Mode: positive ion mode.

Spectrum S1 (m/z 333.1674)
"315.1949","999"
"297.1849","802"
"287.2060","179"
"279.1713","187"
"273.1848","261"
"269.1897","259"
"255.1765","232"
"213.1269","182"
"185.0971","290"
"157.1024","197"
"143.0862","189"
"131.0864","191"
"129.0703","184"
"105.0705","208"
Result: Fragments with one fitting formula: 129.0703 C10H9+, 105.0705 C8H9+. No formula scored well. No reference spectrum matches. The spectrum may be mixed. Eluted at 719 s. CE 32.

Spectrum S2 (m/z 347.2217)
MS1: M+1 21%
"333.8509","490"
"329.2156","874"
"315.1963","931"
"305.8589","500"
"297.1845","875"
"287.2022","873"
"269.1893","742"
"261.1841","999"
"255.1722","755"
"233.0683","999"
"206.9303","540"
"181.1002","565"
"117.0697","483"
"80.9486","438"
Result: Ion formula C21H31O4+; adduct and structure open. Eluted at 719 s. CE 32.

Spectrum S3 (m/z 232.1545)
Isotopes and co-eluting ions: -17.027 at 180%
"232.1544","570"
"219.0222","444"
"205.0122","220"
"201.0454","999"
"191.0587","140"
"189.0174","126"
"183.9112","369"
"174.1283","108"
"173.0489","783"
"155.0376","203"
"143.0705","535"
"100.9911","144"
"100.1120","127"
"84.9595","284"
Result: Precursor loses C5H8O4 to 100.1120. Fragments with one fitting formula: 143.0705 C7H11O3+, 100.1120 C6H14N+. No formula scored well. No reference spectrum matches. Eluted at 720 s. CE 32.

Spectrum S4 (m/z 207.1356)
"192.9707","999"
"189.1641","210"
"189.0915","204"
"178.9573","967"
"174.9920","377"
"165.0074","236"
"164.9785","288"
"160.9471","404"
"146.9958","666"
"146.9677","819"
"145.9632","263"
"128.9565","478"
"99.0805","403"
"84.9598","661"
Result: Fragments with one fitting formula: 99.0805 C6H11O+. No formula scored well. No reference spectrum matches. The spectrum may be mixed. Eluted at 720 s. CE 32.

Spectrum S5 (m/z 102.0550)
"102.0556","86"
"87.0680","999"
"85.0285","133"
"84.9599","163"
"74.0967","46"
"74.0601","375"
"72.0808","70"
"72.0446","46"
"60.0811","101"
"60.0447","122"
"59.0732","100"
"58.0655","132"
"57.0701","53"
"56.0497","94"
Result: C4H8NO2+; most likely C4H7NO2 as [M+H]+. No structure assigned. The spectrum may be mixed. Eluted at 720 s. CE 32.

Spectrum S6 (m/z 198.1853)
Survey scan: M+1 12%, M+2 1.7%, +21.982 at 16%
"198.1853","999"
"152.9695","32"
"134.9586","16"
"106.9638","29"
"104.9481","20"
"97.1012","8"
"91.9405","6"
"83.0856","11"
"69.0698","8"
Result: Best ion formula, uncertain: C12H24NO+. Eluted at 720 s. CE 32.

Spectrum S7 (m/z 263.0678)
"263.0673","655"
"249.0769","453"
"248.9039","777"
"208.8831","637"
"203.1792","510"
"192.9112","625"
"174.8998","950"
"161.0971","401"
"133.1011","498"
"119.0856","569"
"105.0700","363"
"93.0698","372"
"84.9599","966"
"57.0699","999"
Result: Fragments with one fitting formula: 119.0856 C9H11+, 105.0700 C8H9+, 93.0698 C7H9+, 57.0699 C4H9+. No formula scored well. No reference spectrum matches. The spectrum may be mixed. Eluted at 721 s. CE 32.

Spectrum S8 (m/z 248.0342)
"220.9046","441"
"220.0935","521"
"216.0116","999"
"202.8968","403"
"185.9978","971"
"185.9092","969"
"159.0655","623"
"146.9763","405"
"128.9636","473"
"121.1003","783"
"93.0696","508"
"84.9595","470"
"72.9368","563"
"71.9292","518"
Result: Likely inorganic or metal-containing ion. Confidence 0.80. Eluted at 721 s. CE 32.

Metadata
Species: Homo sapiens
MS platform: Thermo Q Exactive HF-X Orbitrap
Preparation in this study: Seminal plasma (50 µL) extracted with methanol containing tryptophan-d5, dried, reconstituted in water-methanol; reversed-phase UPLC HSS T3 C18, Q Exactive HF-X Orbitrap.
Material: seminal plasma
Birth outcome: Not-live birth
Clinical group: low semen quality
This injection: seminal quality: LSQ
Data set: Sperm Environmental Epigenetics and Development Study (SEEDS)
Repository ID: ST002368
